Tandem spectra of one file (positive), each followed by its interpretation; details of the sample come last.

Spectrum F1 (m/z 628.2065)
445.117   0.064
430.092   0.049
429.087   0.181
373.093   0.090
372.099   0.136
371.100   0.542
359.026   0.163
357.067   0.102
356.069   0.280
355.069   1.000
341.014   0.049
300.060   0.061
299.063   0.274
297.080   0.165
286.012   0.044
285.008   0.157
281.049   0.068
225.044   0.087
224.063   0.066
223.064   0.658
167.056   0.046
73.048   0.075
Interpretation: Reads as siloxane background ion. Confidence 0.95. tR 15.4 min.

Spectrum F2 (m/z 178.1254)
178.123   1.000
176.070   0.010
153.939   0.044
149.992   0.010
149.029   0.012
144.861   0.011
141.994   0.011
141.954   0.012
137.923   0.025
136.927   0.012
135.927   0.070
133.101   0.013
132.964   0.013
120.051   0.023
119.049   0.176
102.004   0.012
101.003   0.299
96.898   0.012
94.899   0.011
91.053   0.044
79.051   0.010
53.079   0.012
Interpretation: Tentative composition C11H16NO+. tR 15.4 min.

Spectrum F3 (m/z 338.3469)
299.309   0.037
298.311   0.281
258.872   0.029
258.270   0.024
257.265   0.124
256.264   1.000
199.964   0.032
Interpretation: Likely N-cyclohexylhexadecanamide, CCCCCCCCCCCCCCCC(=O)NC1CCCCC1 or a close isomer (C22H43NO, [M+H]+). Confidence 0.72. tR 15.5 min.
Peak formulas, by exact mass: m/z 298.311 C19H40NO+ loss of C3H4; m/z 256.264 C16H34NO+ loss of C6H10
Ranked candidates for C22H43NO [M+H]+: N-cyclohexylhexadecanamide, CCCCCCCCCCCCCCCC(=O)NC1CCCCC1: 0.72; none of these: 0.28

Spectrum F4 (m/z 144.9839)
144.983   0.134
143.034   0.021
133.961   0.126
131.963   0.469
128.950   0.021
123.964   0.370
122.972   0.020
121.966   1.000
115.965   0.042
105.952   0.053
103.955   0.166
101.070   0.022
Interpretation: Reads as inorganic or metal-containing ion. Confidence 0.80. tR 15.6 min.

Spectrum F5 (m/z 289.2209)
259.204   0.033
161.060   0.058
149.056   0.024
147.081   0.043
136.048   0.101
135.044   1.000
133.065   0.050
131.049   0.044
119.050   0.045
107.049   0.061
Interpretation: Tentative formulas, best first: C16H33O2S+ 0.23. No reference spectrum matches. tR 15.7 min.

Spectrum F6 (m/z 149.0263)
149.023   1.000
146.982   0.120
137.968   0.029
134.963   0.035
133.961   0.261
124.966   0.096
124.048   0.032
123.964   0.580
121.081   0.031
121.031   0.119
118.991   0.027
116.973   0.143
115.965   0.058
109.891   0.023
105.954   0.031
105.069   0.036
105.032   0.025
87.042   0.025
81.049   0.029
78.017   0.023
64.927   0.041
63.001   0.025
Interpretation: Reads as inorganic or metal-containing ion. This scan alone may not settle the call. Confidence 0.59. tR 15.8 min.

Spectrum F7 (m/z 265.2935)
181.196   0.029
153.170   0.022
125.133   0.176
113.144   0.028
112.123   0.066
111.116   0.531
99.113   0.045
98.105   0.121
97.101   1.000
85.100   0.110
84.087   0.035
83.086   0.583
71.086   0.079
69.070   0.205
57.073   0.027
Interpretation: No confident formula. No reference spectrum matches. tR 15.9 min.

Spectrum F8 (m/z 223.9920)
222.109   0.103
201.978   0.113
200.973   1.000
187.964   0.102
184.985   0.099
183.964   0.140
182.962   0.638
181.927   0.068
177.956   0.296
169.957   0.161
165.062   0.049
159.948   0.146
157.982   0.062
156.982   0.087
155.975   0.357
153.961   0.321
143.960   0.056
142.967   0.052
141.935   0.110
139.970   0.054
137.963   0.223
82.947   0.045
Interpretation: Reads as inorganic or metal-containing ion. Confidence 0.80. tR 16.0 min.

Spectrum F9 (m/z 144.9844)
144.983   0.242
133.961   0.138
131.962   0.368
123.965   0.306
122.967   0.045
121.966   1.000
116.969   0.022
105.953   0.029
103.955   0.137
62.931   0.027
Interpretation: Reads as inorganic or metal-containing ion. Confidence 0.80. tR 16.0 min.

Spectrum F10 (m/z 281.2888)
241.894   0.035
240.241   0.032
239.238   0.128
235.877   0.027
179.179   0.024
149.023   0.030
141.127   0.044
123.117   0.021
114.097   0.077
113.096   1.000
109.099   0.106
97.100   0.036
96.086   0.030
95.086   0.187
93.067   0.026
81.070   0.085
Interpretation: By mass alone: 81.070 C6H9+. No confident formula. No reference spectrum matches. tR 16.1 min.

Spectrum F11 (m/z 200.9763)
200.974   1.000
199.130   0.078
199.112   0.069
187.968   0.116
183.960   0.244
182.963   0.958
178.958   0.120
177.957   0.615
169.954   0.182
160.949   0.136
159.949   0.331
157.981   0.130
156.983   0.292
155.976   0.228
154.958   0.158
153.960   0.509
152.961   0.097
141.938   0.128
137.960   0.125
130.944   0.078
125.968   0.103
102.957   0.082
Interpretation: Reads as inorganic or metal-containing ion. Confidence 0.80. tR 16.4 min.

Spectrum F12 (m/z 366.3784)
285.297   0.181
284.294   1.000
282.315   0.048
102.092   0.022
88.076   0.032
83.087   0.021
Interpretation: Likely N-cyclohexyloctadecanamide, CCCCCCCCCCCCCCCCCC(=O)NC1CCCCC1 or a close isomer (C24H47NO, [M+H]+). Confidence 0.78. tR 16.5 min.
Peak formulas, by exact mass: m/z 284.294 C18H38NO+ loss of C6H10; m/z 282.315 C19H40N+ loss of C5H8O
Ranked candidates for C24H47NO [M+H]+: N-cyclohexyloctadecanamide, CCCCCCCCCCCCCCCCCC(=O)NC1CCCCC1: 0.78; none of these: 0.22

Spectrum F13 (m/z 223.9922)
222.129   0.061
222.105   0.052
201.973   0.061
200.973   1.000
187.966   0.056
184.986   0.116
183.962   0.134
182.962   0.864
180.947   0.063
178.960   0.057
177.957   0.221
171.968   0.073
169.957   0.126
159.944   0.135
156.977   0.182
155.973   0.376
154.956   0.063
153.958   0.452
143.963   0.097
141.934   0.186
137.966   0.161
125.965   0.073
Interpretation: Reads as inorganic or metal-containing ion. Confidence 0.80. tR 16.6 min.

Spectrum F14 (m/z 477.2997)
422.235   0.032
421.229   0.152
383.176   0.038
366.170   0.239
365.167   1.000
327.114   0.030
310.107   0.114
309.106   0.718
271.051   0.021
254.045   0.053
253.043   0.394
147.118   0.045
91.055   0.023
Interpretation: Tentative composition C28H43FO3P+. Confidence 0.62. tR 16.7 min.
Peak formulas, by exact mass: m/z 421.229 C24H35FO3P+ loss of C4H8; m/z 365.167 C20H27FO3P+; m/z 309.106 C16H19FO3P+
Ranked candidates for C28H42FO3P [M+H]+: CC(C)(C)c1ccc(OP(=O)(F)Oc2ccc(C(C)(C)C)cc2C(C)(C)C)c(C(C)(C)C)c1: 0.49; none of these: 0.51

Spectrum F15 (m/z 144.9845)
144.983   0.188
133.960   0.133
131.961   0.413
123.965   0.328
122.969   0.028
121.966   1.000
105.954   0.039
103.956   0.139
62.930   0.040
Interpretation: Reads as inorganic or metal-containing ion. Confidence 0.80. tR 16.8 min.

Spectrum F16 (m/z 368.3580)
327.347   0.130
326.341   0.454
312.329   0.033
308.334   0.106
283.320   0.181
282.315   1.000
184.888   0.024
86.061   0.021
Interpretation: C23H46NO2+; most likely C23H45NO2 as [M+H]+. No structure assigned. Confidence 0.74. tR 16.9 min.
Peak formulas, by exact mass: m/z 326.341 C21H44NO+ loss of C2H2O; m/z 308.334 C21H42N+ loss of C2H4O2; m/z 282.315 C19H40N+ loss of C4H6O2

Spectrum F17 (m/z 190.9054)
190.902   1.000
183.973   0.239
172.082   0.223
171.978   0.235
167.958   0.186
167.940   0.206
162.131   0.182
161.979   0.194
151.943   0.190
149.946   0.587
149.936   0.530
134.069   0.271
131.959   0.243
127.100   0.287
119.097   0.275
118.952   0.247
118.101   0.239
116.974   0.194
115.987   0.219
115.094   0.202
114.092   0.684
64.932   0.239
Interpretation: Reads as inorganic or metal-containing ion. This scan alone may not settle the call. Confidence 0.61. tR 16.9 min.

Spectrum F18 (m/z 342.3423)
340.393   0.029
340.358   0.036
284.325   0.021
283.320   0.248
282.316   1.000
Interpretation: Tentative composition C21H44NO2+. Confidence 0.79. tR 17.0 min.
Peak formulas, by exact mass: m/z 282.316 C19H40N+ loss of C2H4O2

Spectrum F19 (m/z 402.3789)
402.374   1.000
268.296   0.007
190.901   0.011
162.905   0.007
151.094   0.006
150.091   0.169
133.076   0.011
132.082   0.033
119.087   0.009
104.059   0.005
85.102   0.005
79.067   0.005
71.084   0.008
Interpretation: Tentative composition C27H48NO+. This scan alone may not settle the call. Confidence 0.72. tR 17.0 min.
Peak formulas, by exact mass: m/z 402.374 C27H48NO+ precursor; m/z 150.091 C9H12NO+; m/z 132.082 C9H10N+; m/z 119.087 C9H11+
Ranked candidates for C27H47NO [M+H]+: N-octadecyl-3-phenylpropanamide, CCCCCCCCCCCCCCCCCCNC(=O)CCc1ccccc1: 0.11; CCCCCCCCCCCCCCCCCCNC(=O)c1ccc(CC)cc1 (in silico): 0.07; none of these: 0.82

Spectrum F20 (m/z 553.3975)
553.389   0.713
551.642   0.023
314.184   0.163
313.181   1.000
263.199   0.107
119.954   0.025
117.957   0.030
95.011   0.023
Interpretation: Tentative composition C30H58NaO5S+. Confidence 0.71. tR 17.1 min.
Peak formulas, by exact mass: m/z 553.389 C30H58NaO5S+ precursor; m/z 313.181 C15H30NaO3S+
Ranked candidates for C30H58O5S [M+Na]+: Didodecyl 3,3'-sulphinylbispropionate, CCCCCCCCCCCCOC(=O)CC[S+]([O-])CCC(=O)OCCCCCCCCCCCC: 0.37; none of these: 0.63

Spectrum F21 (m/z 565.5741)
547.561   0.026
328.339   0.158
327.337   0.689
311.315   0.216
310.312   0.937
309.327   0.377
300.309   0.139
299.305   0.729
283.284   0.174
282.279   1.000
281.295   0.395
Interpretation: Likely N-[2-(hexadecanoylamino)ethyl]octadecanamide, CCCCCCCCCCCCCCCCCC(=O)NCCNC(=O)CCCCCCCCCCCCCCC or a close isomer (C36H72N2O2, [M+H]+). Class: Fatty Acyls. Confidence 0.73. tR 17.2 min.
Peak formulas, by exact mass: m/z 327.337 C20H43N2O+; m/z 310.312 C20H40NO+; m/z 309.327 C20H41N2+; m/z 299.305 C18H39N2O+; m/z 282.279 C18H36NO+; m/z 281.295 C18H37N2+
Ranked candidates for C36H72N2O2 [M+H]+: N-[2-(hexadecanoylamino)ethyl]octadecanamide, CCCCCCCCCCCCCCCCCC(=O)NCCNC(=O)CCCCCCCCCCCCCCC: 0.73; none of these: 0.27

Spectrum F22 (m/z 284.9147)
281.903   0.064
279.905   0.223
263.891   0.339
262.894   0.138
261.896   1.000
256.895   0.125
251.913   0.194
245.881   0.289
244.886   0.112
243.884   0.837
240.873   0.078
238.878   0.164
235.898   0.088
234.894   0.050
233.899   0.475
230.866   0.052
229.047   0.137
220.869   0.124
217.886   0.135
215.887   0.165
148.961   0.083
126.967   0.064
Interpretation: Reads as inorganic or metal-containing ion. Confidence 0.80. tR 17.3 min.

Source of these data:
MS platform: Maxis II HD Bruker q-TOF
Study design: A spectral library dataset of NIH natural products plate 15 acquired with different MS/MS precursor filtering (isolation) windows from 0.5 to 10 Da. The design tests how window width affects acquisition; blanks are included.
Sample metadata: material: NIH natural products library plate 15; method: filtering window 4 Da
Dataset: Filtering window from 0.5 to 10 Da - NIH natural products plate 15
